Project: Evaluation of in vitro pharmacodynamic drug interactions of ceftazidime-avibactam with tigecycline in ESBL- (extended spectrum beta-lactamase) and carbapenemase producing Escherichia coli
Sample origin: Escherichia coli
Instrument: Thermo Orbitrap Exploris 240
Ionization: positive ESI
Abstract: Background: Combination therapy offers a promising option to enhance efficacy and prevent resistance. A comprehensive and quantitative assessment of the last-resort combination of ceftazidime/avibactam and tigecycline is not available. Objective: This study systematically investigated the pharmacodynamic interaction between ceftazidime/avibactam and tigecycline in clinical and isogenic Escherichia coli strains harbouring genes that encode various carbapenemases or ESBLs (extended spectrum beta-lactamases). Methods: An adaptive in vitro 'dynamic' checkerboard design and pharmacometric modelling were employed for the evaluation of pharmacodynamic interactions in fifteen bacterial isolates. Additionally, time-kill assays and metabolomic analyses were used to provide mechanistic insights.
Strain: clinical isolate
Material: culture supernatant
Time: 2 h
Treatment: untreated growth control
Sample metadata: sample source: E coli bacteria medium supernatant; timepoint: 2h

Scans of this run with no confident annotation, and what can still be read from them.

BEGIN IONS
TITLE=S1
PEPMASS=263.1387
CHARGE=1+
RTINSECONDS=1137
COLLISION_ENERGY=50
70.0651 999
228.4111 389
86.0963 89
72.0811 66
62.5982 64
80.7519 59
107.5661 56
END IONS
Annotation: Peaks explained: 86.0963 C5H12N+, 70.0651 C4H8N+. C14H19N2O3+; most likely C14H18N2O3 as [M+H]+. No structure assigned.
Possible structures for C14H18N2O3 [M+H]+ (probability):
- Prolylyphenylalanine, O=C(O)C(Cc1ccccc1)NC(=O)C1CCCN1 0.15
- other 0.85

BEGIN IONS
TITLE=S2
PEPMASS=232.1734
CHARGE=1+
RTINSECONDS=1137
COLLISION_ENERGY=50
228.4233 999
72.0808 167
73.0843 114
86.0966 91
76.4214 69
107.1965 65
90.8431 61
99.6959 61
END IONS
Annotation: Ion formula C11H23N2O3+; adduct and structure open. What was isolated is the M+1 isotope of that ion.

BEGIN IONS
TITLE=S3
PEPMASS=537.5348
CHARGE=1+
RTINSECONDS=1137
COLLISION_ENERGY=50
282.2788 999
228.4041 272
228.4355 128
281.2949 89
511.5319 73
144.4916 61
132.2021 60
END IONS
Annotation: Assigned ions: 282.2788 C18H36NO+, 281.2949 C18H37N2+. C34H69N2O2+; most likely C34H68N2O2 as [M+H]+. No structure assigned. Likely class: Fatty Acyls.
Possible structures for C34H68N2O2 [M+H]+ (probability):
- N-[2-(hexadecanoylamino)ethyl]hexadecanamide, CCCCCCCCCCCCCCCC(=O)NCCNC(=O)CCCCCCCCCCCCCCC 0.48
- 2-hexyl-N-[2-(2-hexyldecanoylamino)ethyl]decanamide, CCCCCCCCC(CCCCCC)C(=O)NCCNC(=O)C(CCCCCC)CCCCCCCC 0.06
- other 0.46

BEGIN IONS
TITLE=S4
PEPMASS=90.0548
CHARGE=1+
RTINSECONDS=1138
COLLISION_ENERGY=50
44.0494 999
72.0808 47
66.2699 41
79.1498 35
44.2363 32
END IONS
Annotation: [M+H]+ of C3H7NO2; best candidate, uncertain: Alanine, CC(N)C(=O)O. Likely class: Carboxylic acids and derivatives.
Possible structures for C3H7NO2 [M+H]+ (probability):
- Alanine, CC(N)C(=O)O 0.51
- Sarcosine, CNCC(=O)O 0.13
- other 0.36

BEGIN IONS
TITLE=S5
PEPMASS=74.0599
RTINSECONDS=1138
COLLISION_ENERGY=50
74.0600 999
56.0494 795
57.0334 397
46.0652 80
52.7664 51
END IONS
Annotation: Fragments: 57.0334 C3H5O+, 56.0494 C3H6N+, 46.0652 C2H8N+. C3H8NO+; most likely C3H7NO as [M+H]+. No structure assigned.
Possible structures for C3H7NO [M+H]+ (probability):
- Aminoacetone, CC(=O)CN 0.39
- Propanamide, CCC(N)=O 0.09
- 2-aminoprop-2-en-1-ol, C=C(N)CO 0.03
- other 0.49

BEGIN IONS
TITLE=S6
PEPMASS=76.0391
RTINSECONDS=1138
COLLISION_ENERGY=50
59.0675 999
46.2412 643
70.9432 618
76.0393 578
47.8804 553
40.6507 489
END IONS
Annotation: Best ion formula, uncertain: C2H6NO2+. A better scan would help confirm this. Some main peaks are unassigned, so the spectrum may be mixed.

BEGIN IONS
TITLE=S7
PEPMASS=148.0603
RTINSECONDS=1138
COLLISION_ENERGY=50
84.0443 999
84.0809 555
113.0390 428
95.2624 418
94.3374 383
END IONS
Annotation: C5H10NO4+; most likely C5H9NO4 as [M+H]+. No structure assigned. The spectrum may be mixed.

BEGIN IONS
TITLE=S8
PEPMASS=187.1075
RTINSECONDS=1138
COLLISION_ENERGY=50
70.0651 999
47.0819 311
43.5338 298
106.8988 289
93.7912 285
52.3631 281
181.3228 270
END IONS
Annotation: Ion formula C8H15N2O3+; adduct and structure open. A better scan would help confirm this. Some main peaks are unassigned, so the spectrum may be mixed.

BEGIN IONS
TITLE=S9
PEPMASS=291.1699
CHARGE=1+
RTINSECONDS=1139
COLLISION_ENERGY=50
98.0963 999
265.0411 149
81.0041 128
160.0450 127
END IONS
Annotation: C16H23N2O3+; most likely C16H22N2O3 as [M+H]+. No structure assigned.
Possible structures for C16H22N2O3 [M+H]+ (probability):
- ethyl piperidinoacetylaminobenzoate, CCOC(=O)c1ccc(NC(=O)CN2CCCCC2)cc1 0.43
- other 0.57

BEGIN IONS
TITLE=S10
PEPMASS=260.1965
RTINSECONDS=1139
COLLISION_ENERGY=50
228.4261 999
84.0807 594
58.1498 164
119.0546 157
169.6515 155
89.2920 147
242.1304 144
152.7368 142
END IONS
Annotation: Best ion formula, uncertain: C12H26N3O3+. Some main peaks are unassigned, so the spectrum may be mixed.

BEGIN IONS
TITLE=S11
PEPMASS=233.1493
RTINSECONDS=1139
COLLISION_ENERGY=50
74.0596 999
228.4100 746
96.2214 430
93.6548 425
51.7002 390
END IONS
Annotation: Ion formula C10H21N2O4+; adduct and structure open. A better scan would help confirm this. Some main peaks are unassigned, so the spectrum may be mixed.

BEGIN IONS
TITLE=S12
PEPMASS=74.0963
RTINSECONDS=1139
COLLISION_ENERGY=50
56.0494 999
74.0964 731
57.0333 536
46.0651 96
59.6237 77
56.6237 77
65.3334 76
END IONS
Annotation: Best ion formula, uncertain: C4H12N+. The spectrum may be mixed.

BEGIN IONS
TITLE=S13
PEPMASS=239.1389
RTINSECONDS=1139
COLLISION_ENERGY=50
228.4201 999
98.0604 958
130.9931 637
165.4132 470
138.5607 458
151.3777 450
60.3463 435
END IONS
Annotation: Ion formula C12H19N2O3+; adduct and structure open. A better scan would help confirm this. Some main peaks are unassigned, so the spectrum may be mixed.

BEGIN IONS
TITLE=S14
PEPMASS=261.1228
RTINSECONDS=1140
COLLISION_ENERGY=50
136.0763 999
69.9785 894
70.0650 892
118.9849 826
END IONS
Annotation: Assigned ions: 136.0763 C8H10NO+, 70.0650 C4H8N+. [M+H]+ of C14H16N2O3; a weak lead is cyclo(tyrosyl-prolyl), O=C1NC(Cc2ccc(O)cc2)C(=O)N2CCCC12 or something close to it.
Possible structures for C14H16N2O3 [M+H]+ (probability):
- cyclo(tyrosyl-prolyl), O=C1NC(Cc2ccc(O)cc2)C(=O)N2CCCC12 0.43
- other 0.57

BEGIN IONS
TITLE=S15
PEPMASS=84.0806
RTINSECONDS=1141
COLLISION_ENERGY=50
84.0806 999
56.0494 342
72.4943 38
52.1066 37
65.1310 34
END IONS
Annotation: Ion formula C5H10N+; adduct and structure open. A better scan would help confirm this.
Possible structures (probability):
- Prolinol, OCC1CCCN1 as [M+H-H2O]+ 0.24
- piperidin-3-ol, OC1CCCNC1 as [M+H-H2O]+ 0.09
- Tetrahydropyridine, C1=CNCCC1 as [M+H]+ 0.04
- other 0.63

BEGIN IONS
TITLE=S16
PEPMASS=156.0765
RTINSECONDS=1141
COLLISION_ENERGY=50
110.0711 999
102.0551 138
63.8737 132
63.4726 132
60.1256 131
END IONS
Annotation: [M+H]+ of C6H9N3O2, probably histidine, NC(Cc1c[nH]cn1)C(=O)O. Likely class: Carboxylic acids and derivatives. A better scan would help confirm this.
Possible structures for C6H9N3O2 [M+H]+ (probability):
- histidine, NC(Cc1c[nH]cn1)C(=O)O 0.88
- other 0.12

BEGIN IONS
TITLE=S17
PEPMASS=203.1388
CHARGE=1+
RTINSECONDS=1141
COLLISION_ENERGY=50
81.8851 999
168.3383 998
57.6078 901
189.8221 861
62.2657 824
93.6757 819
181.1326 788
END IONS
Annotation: Best ion formula, uncertain: C9H19N2O3+. Some main peaks are unassigned, so the spectrum may be mixed.

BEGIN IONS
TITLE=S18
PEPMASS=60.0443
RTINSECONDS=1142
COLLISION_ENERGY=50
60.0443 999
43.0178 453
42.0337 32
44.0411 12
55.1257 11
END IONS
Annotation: Peaks explained: 43.0178 C2H3O+, 42.0337 C2H4N+. Ion formula C2H6NO+; adduct and structure open. Likely class: Carboximidic acids and derivatives.

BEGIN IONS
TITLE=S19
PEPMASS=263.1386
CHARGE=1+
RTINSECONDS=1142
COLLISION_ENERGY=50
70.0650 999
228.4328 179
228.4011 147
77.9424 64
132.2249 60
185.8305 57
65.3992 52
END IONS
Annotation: Best ion formula, uncertain: C14H19N2O3+.
Possible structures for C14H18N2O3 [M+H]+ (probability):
- Prolylyphenylalanine, O=C(O)C(Cc1ccccc1)NC(=O)C1CCCN1 0.29
- other 0.71

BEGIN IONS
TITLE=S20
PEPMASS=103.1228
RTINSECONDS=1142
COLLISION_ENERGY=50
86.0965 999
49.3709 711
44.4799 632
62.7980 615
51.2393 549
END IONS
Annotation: Ion formula C5H15N2+; adduct and structure open. A better scan would help confirm this.

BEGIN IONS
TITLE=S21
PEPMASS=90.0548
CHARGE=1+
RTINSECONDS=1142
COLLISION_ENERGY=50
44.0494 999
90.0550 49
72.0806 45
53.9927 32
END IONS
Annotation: C3H8NO2+; most likely C3H7NO2 as [M+H]+. No structure assigned.
Possible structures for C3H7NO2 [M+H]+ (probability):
- Alanine, CC(N)C(=O)O 0.34
- other 0.66

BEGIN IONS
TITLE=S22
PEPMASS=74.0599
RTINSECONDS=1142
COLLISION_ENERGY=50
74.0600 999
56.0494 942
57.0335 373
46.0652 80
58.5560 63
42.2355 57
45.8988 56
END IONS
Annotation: Peaks explained: 57.0335 C3H5O+, 56.0494 C3H6N+. C3H8NO+; most likely C3H7NO as [M+H]+. No structure assigned.
Possible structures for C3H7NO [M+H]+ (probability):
- Aminoacetone, CC(=O)CN 0.39
- Propanamide, CCC(N)=O 0.09
- 2-aminoprop-2-en-1-ol, C=C(N)CO 0.03
- other 0.49

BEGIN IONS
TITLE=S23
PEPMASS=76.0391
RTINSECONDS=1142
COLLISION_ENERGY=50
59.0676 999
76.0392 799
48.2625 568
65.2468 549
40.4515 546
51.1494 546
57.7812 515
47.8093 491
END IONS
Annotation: Best ion formula, uncertain: C2H6NO2+. A better scan would help confirm this. Some main peaks are unassigned, so the spectrum may be mixed.

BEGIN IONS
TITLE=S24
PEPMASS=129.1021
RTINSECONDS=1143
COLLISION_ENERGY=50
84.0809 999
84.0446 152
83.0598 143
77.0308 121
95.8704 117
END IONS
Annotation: Peaks explained: 84.0809 C5H10N+, 84.0446 C4H6NO+, 83.0598 C4H7N2+. C6H13N2O+; most likely C6H12N2O as [M+H]+. No structure assigned. Likely class: Carboxylic acids and derivatives.
Possible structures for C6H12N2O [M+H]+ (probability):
- NC1CCCCNC1=O 0.18
- other 0.82

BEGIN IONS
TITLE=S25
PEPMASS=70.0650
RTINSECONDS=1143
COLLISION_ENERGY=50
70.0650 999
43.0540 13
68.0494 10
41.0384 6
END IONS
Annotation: Peaks explained: 43.0540 C3H7+, 41.0384 C3H5+. Ion formula C4H8N+; adduct and structure open.

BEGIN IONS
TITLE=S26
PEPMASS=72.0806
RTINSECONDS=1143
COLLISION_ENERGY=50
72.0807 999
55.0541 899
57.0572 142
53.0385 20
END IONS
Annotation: Ion formula C4H10N+; adduct and structure open. May be an in-source fragment.

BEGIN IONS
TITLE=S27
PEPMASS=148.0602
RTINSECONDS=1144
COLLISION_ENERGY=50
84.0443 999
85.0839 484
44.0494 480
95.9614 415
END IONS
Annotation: Assigned ions: 84.0443 C4H6NO+, 44.0494 C2H6N+. C5H10NO4+; most likely C5H9NO4 as [M+H]+. No structure assigned. The spectrum may be mixed.
Possible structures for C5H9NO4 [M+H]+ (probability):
- glutamic acid, NC(CCC(=O)O)C(=O)O 0.43
- other 0.57

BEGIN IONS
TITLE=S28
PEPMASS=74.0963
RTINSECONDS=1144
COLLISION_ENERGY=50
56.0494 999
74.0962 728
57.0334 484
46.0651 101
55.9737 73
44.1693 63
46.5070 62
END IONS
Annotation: Best ion formula, uncertain: C4H12N+. The spectrum may be mixed.

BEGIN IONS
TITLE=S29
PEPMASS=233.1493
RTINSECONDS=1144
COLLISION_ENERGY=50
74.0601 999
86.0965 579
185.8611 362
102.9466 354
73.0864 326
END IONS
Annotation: Fragment formulas: 86.0965 C5H12N+, 74.0601 C3H8NO+. C10H21N2O4+; most likely C10H20N2O4 as [M+H]+. No structure assigned. Likely class: Carboxylic acids and derivatives.
